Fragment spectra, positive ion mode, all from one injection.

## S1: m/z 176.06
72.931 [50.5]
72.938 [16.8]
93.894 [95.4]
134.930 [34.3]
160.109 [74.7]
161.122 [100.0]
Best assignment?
Reads as inorganic or metal-containing ion. This scan alone may not settle the call. Estimated probability 0.78. RT 10.3 min.

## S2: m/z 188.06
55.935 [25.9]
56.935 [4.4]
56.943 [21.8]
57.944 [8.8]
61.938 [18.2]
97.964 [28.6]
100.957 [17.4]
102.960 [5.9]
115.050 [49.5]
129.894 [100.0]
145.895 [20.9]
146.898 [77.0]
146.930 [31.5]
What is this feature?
Reads as inorganic or metal-containing ion. This scan alone may not settle the call. Estimated probability 0.78. RT 10.3 min.

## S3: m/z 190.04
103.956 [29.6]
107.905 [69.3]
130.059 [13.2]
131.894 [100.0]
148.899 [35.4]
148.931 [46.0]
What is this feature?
Reads as inorganic or metal-containing ion. Estimated probability 0.80. RT 10.3 min.

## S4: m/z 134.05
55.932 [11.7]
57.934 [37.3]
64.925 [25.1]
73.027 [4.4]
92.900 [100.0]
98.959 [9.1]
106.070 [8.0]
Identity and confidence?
Reads as inorganic or metal-containing ion. This scan alone may not settle the call. Estimated probability 0.78. RT 10.3 min.

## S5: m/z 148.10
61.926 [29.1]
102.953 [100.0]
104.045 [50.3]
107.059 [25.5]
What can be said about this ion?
Reads as inorganic or metal-containing ion. This scan alone may not settle the call. Estimated probability 0.78. RT 10.3 min.

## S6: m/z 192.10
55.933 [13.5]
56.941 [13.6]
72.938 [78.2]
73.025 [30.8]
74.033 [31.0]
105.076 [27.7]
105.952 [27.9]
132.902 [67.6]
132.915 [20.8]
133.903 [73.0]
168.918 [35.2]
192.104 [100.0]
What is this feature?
Reads as inorganic or metal-containing ion. This scan alone may not settle the call. Estimated probability 0.78. RT 10.3 min.

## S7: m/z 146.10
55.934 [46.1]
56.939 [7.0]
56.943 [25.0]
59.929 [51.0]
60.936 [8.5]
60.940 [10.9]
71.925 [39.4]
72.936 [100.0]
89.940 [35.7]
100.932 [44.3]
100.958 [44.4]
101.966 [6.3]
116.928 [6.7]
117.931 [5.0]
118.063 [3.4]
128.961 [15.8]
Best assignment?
Reads as inorganic or metal-containing ion. Estimated probability 0.80. RT 10.3 min.

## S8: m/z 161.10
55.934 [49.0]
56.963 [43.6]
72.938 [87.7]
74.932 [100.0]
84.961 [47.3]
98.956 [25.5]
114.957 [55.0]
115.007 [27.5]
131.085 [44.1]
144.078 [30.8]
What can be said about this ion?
Reads as inorganic or metal-containing ion. Estimated probability 0.80. RT 10.3 min.

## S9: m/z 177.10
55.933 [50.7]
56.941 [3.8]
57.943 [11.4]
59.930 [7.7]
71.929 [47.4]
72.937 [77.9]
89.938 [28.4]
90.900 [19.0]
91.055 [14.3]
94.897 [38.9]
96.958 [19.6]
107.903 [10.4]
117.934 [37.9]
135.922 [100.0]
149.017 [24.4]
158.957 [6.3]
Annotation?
Reads as inorganic or metal-containing ion. This scan alone may not settle the call. Estimated probability 0.78. RT 10.3 min.

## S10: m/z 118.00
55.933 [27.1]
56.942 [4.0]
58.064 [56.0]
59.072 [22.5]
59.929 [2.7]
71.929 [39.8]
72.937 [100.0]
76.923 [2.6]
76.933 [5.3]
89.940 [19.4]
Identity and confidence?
Reads as inorganic or metal-containing ion. Estimated probability 0.80. RT 10.3 min.

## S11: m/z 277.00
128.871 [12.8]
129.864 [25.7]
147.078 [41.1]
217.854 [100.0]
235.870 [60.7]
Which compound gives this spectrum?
Reads as inorganic or metal-containing ion. This scan alone may not settle the call. Estimated probability 0.78. RT 10.3 min.

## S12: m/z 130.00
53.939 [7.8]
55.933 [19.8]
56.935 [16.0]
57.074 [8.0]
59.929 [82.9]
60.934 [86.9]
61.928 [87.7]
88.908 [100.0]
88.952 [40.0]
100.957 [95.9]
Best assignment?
Reads as inorganic or metal-containing ion. Estimated probability 0.80. RT 10.3 min.

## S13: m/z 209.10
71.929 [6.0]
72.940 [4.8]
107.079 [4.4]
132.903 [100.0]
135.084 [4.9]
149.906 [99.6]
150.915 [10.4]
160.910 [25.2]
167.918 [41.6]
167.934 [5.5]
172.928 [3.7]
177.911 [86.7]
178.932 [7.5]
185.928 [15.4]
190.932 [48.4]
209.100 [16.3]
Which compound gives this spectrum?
Reads as inorganic or metal-containing ion. Estimated probability 0.80. RT 10.3 min.

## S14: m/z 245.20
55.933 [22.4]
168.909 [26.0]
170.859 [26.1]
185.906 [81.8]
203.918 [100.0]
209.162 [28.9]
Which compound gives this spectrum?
Reads as inorganic or metal-containing ion. Estimated probability 0.80. The spectrum may be mixed. RT 10.3 min.

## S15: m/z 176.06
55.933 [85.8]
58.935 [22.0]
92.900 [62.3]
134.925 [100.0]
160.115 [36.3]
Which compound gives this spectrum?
Reads as inorganic or metal-containing ion. This scan alone may not settle the call. Estimated probability 0.78. The spectrum may be mixed. RT 10.3 min.

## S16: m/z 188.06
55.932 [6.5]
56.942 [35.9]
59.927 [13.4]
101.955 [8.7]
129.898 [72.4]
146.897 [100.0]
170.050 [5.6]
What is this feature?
Reads as inorganic or metal-containing ion. Estimated probability 0.80. RT 10.3 min.

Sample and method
Instrument: ABI Sciex 5600 TripleTOF
Run type: standard
Sample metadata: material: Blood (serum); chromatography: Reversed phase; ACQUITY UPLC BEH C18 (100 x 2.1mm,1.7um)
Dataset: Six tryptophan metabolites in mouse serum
